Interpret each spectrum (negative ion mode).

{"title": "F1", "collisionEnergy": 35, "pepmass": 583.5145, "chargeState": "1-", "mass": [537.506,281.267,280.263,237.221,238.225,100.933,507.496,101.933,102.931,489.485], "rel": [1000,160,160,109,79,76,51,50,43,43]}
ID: Composition C35H68NO5-; not identified further. The selected precursor is its M+1 isotope peak. RT = 664 s

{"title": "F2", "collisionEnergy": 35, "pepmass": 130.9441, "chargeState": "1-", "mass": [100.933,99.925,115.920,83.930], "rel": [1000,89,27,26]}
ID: Reads as inorganic or metal-containing ion. RT = 664 s

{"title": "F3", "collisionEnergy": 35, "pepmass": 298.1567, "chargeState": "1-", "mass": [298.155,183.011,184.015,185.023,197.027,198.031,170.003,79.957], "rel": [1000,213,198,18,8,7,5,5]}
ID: Likely formula C16H26O3S ([M-H]-, ion C16H25O3S-). Class: Benzene and substituted derivatives. The selected precursor is its M+1 isotope peak. RT = 665 s

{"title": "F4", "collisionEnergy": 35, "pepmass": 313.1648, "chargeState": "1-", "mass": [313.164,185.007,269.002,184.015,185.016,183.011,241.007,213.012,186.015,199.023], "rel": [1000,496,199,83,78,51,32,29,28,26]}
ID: Ion formula probably C17H27O3S-. The selected precursor is its M+2 isotope peak. RT = 663 s

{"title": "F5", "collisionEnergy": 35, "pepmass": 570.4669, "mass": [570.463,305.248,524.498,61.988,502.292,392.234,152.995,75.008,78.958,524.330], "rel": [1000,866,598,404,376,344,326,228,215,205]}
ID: Unassigned. RT = 665 s

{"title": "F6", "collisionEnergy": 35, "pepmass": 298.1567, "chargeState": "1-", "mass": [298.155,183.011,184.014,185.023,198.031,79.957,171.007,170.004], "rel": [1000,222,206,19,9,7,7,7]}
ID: Likely formula C16H26O3S ([M-H]-, ion C16H25O3S-). Class: Benzene and substituted derivatives. The selected precursor is its M+1 isotope peak. RT = 669 s

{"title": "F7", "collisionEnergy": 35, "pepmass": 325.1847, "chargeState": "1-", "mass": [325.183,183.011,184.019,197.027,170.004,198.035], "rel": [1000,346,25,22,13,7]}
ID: Tentatively 4-dodecan-6-ylbenzenesulfonic acid, CCCCCCC(CCCCC)c1ccc(S(=O)(=O)O)cc1 or a related isomer (C18H30O3S, [M-H]-). Class: Benzene and substituted derivatives. RT = 664 s.
Annotated peaks: 183.011 C8H7O3S- | 197.027 C9H9O3S- | 325.183 precursor
Chance of each structure for C18H30O3S [M-H]-: 4-dodecan-3-ylbenzenesulfonic acid, CCCCCCCCCC(CC)c1ccc(S(=O)(=O)O)cc1, p=0.30 | 4-dodecan-2-ylbenzenesulfonic acid, CCCCCCCCCCC(C)c1ccc(S(=O)(=O)O)cc1, p=0.09 | 4-dodecan-6-ylbenzenesulfonic acid, CCCCCCC(CCCCC)c1ccc(S(=O)(=O)O)cc1, p=0.03 | 4-(4,6,8-trimethylnonan-3-yl)benzenesulfonic acid, CCC(c1ccc(S(=O)(=O)O)cc1)C(C)CC(C)CC(C)C, p=0.03 | other, p=0.55

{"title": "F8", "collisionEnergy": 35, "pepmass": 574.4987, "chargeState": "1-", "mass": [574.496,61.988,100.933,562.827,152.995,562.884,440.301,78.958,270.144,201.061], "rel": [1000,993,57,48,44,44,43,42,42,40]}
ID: Candidate ion formulas, none certain: C34H69ClNO3- 0.13. RT = 671 s

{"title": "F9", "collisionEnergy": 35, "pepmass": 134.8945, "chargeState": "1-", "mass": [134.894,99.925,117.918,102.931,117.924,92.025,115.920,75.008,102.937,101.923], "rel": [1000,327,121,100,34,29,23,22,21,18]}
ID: Reads as inorganic or metal-containing ion. RT = 668 s

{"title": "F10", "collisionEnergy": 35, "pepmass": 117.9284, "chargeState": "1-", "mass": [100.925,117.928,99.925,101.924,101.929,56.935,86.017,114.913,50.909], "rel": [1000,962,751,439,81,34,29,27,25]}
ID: Reads as inorganic or metal-containing ion. A better scan would help confirm this. RT = 674 s

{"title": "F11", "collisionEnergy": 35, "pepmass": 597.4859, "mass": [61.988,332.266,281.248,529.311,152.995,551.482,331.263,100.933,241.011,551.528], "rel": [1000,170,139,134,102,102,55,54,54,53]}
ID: Candidate ion formulas, none certain: C34H65N2O6- 0.56. RT = 670 s

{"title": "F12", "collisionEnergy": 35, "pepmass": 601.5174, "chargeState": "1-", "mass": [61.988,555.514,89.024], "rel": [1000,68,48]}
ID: Ion formula probably C34H69N2O6-. RT = 672 s.
Annotated peaks: 89.024 C3H5O3-

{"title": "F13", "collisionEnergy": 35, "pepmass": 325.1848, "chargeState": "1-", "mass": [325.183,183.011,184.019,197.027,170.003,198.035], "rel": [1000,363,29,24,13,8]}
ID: Tentatively 4-dodecan-6-ylbenzenesulfonic acid, CCCCCCC(CCCCC)c1ccc(S(=O)(=O)O)cc1 or a related isomer (C18H30O3S, [M-H]-). Class: Benzene and substituted derivatives. RT = 669 s.
Annotated peaks: 183.011 C8H7O3S- | 197.027 C9H9O3S- | 325.183 precursor
Chance of each structure for C18H30O3S [M-H]-: 4-dodecan-3-ylbenzenesulfonic acid, CCCCCCCCCC(CC)c1ccc(S(=O)(=O)O)cc1, p=0.30 | 4-dodecan-2-ylbenzenesulfonic acid, CCCCCCCCCCC(C)c1ccc(S(=O)(=O)O)cc1, p=0.09 | 4-dodecan-6-ylbenzenesulfonic acid, CCCCCCC(CCCCC)c1ccc(S(=O)(=O)O)cc1, p=0.03 | 4-(4,6,8-trimethylnonan-3-yl)benzenesulfonic acid, CCC(c1ccc(S(=O)(=O)O)cc1)C(C)CC(C)CC(C)C, p=0.03 | other, p=0.55

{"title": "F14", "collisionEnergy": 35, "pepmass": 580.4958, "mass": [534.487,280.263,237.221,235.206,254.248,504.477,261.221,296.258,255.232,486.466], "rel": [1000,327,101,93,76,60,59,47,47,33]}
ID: Likely the lipid Cer 34:2;O2 (C34H65NO3, [M+HCOO]-). RT = 660 s.
Annotated peaks: 235.206 C16H27O- | 237.221 C16H29O- | 254.248 C16H32NO- | 255.232 C16H31O2- | 261.221 C18H29O- | 280.263 C18H34NO- | 296.258 C18H34NO2- | 504.477 C33H62NO2- loss of C2H4O3 | 534.487 C34H64NO3- loss of CH2O2

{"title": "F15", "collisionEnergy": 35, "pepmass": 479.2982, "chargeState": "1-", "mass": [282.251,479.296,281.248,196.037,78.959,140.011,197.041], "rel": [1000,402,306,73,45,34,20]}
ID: Composition C23H45NO7P-; not identified further. The selected precursor is its M+1 isotope peak. RT = 673 s

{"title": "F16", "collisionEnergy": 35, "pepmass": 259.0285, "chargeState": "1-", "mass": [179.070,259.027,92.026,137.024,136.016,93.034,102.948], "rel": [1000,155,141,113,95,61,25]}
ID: [M-H]- of C10H12O6S, probably propyl 4-hydroxybenzoate sulfate, CCCOC(=O)c1ccc(OS(=O)(=O)O)cc1. Class: Benzene and substituted derivatives. RT = 672 s.
Annotated peaks: 92.026 C6H4O-• | 93.034 C6H5O- | 137.024 C7H5O3- | 179.070 C10H11O3- loss of SO3 | 259.027 precursor
Chance of each structure for C10H12O6S [M-H]-: propyl 4-hydroxybenzoate sulfate, CCCOC(=O)c1ccc(OS(=O)(=O)O)cc1, p=0.76 | other, p=0.24

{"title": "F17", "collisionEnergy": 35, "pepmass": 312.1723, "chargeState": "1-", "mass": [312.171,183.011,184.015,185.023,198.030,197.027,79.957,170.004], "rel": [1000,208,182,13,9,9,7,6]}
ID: Likely formula C17H28O3S ([M-H]-, ion C17H27O3S-). Class: Benzene and substituted derivatives. The selected precursor is its M+1 isotope peak. RT = 669 s

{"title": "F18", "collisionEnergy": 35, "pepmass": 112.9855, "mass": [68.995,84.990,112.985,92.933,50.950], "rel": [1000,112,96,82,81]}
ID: Likely formula C2HF3O2 ([M-H]-, ion C2F3O2-). Class: Carboxylic acids and derivatives. A better scan would help confirm this. RT = 666 s.
Annotated peaks: 68.995 CF3- loss of CO2 | 84.990 CF3O- loss of CO | 112.985 precursor
Chance of each structure for C2HF3O2 [M-H]-: Trifluoroacetic acid, O=C(O)C(F)(F)F, p=0.37 | 2,2-difluoro-2-hydroxyacetyl fluoride, O=C(F)C(O)(F)F, p=0.20 | other, p=0.43

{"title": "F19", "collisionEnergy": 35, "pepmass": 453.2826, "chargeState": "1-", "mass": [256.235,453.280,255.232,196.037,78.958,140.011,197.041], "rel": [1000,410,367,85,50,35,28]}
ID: Composition C21H43NO7P-; not identified further. The selected precursor is its M+1 isotope peak. RT = 673 s

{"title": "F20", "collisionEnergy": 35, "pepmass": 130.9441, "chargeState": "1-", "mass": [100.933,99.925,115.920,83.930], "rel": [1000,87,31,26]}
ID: Reads as inorganic or metal-containing ion. RT = 674 s

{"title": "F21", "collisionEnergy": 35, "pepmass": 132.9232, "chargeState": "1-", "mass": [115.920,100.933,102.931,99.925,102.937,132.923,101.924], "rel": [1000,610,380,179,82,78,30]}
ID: Reads as inorganic or metal-containing ion. RT = 664 s

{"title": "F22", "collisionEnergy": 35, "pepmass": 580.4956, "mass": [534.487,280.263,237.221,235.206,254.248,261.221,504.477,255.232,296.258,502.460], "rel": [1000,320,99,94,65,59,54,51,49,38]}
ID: Likely the lipid Cer 34:2;O2 (C34H65NO3, [M+HCOO]-). RT = 666 s.
Annotated peaks: 235.206 C16H27O- | 237.221 C16H29O- | 254.248 C16H32NO- | 255.232 C16H31O2- | 261.221 C18H29O- | 280.263 C18H34NO- | 296.258 C18H34NO2- | 504.477 C33H62NO2- loss of C2H4O3 | 534.487 C34H64NO3- loss of CH2O2

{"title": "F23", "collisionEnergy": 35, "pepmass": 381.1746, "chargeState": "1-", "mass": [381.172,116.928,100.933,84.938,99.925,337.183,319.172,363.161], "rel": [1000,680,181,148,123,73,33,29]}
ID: Likely chromium adduct ion: CrC18H33O5-. RT = 673 s

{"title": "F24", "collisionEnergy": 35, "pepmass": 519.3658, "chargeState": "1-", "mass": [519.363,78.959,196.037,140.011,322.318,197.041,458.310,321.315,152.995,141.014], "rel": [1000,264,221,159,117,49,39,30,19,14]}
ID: Composition C27H53NO6P-; not identified further. The selected precursor is its M+1 isotope peak. RT = 668 s

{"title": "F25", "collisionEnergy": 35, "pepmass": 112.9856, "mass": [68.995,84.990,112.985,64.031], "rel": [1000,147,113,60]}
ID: Tentatively Trifluoroacetic acid, O=C(O)C(F)(F)F (C2HF3O2, [M-H]-). Class: Carboxylic acids and derivatives. RT = 671 s.
Annotated peaks: 68.995 CF3- loss of CO2 | 84.990 CF3O- loss of CO | 112.985 precursor
Chance of each structure for C2HF3O2 [M-H]-: Trifluoroacetic acid, O=C(O)C(F)(F)F, p=0.51 | 2,2-difluoro-2-hydroxyacetyl fluoride, O=C(F)C(O)(F)F, p=0.21 | other, p=0.28

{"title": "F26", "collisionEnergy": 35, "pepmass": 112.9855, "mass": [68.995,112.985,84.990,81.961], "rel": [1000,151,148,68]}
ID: Tentatively Trifluoroacetic acid, O=C(O)C(F)(F)F (C2HF3O2, [M-H]-). Class: Carboxylic acids and derivatives. RT = 660 s.
Annotated peaks: 68.995 CF3- loss of CO2 | 84.990 CF3O- loss of CO | 112.985 precursor
Chance of each structure for C2HF3O2 [M-H]-: Trifluoroacetic acid, O=C(O)C(F)(F)F, p=0.60 | 2,2-difluoro-2-hydroxyacetyl fluoride, O=C(F)C(O)(F)F, p=0.12 | other, p=0.28

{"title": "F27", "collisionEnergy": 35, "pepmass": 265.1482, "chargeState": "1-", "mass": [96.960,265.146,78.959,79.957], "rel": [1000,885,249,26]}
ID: Likely Dodecyl sulfate, CCCCCCCCCCCCOS(=O)(=O)O or a close isomer (C12H26O4S, [M-H]-). Class: Organic sulfuric acids and derivatives. RT = 663 s.
Annotated peaks: 96.960 HO4S- | 265.146 precursor
Chance of each structure for C12H26O4S [M-H]-: Dodecyl sulfate, CCCCCCCCCCCCOS(=O)(=O)O, p=0.81 | other, p=0.19

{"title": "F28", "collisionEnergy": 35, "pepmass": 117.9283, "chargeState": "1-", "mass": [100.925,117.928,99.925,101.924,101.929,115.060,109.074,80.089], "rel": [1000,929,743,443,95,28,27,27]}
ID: Reads as inorganic or metal-containing ion. A better scan would help confirm this. RT = 663 s

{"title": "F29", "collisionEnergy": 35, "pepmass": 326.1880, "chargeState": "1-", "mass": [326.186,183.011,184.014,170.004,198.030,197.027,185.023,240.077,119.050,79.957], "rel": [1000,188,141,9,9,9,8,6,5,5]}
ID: Tentatively 4-dodecan-6-ylbenzenesulfonic acid, CCCCCCC(CCCCC)c1ccc(S(=O)(=O)O)cc1 or a related isomer (C18H30O3S, [M-H]-). Class: Benzene and substituted derivatives. The selected precursor is its M+1 isotope peak. RT = 664 s

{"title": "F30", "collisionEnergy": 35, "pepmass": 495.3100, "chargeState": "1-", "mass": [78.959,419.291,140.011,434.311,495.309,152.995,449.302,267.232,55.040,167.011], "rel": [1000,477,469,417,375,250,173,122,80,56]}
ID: Ion formula probably C24H48O8P-. A better scan would help confirm this. RT = 667 s.
Annotated peaks: 78.959 O3P- | 140.011 C6H4O4-• | 152.995 C3H6O5P- | 167.011 C4H8O5P- | 267.232 C17H31O2- | 419.291 C22H44O5P- loss of C2H4O3 | 449.302 C23H46O6P- loss of CH2O2 | 495.309 precursor

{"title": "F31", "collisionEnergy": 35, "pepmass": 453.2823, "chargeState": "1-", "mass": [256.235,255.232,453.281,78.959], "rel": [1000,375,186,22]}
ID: Composition C21H43NO7P-; not identified further. The selected precursor is its M+1 isotope peak. RT = 660 s

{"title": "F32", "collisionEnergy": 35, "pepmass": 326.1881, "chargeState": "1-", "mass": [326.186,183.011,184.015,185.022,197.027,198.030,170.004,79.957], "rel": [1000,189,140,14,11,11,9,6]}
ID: Tentatively 4-dodecan-6-ylbenzenesulfonic acid, CCCCCCC(CCCCC)c1ccc(S(=O)(=O)O)cc1 or a related isomer (C18H30O3S, [M-H]-). Class: Benzene and substituted derivatives. The selected precursor is its M+1 isotope peak. RT = 670 s

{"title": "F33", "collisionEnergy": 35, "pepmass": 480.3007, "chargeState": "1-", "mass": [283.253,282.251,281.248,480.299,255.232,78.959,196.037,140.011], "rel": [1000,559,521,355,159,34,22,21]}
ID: Composition C23H45NO7P-; not identified further. The selected precursor is its M+2 isotope peak. RT = 668 s

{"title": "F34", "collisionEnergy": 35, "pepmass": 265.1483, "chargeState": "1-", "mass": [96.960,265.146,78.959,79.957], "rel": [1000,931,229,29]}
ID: Likely Dodecyl sulfate, CCCCCCCCCCCCOS(=O)(=O)O or a close isomer (C12H26O4S, [M-H]-). RT = 670 s.
Annotated peaks: 96.960 HO4S- | 265.146 precursor
Chance of each structure for C12H26O4S [M-H]-: Dodecyl sulfate, CCCCCCCCCCCCOS(=O)(=O)O, p=0.90 | other, p=0.10

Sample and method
Source: Homo sapiens
Acquired on: Thermo Fusion Tribrid Orbitrap
Preparation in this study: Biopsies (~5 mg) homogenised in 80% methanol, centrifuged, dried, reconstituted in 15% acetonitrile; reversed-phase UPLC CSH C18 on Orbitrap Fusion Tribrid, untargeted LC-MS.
Material: colon biopsy
Clinical group: ulcerative colitis
Treatment: before FMT-AID
Sample metadata: factor: Pre-FMT; sample source: Biopsy
Project: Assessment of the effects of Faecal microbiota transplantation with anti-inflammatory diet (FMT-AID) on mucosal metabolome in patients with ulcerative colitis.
